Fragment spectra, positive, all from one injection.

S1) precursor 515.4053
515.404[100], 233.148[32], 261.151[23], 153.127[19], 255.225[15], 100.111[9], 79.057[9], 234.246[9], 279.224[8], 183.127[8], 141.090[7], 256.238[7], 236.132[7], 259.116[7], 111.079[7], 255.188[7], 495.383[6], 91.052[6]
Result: By mass alone: 153.127 C10H17O+, 100.111 C6H14N+. RT 610 s.

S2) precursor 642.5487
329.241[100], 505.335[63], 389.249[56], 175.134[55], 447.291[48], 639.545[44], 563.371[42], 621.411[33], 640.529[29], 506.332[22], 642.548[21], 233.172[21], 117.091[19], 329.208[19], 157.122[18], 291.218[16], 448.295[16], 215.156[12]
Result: By mass alone: 157.122 C9H17O2+, 117.091 C6H13O2+. RT 711 s.

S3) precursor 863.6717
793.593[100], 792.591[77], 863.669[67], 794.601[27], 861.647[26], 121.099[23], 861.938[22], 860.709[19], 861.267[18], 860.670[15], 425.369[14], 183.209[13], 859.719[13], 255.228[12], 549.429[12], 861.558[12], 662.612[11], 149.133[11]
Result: By mass alone: 149.133 C11H17+. RT 718 s.

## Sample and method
Source: Homo sapiens
Acquired on: maXis
Study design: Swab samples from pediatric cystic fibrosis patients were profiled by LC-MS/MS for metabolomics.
Clinical group: pediatric cystic fibrosis
Method: maXis LC-MS/MS
Title: Pediatric CF samples
Tags: Cystic fibrosis, pediatric
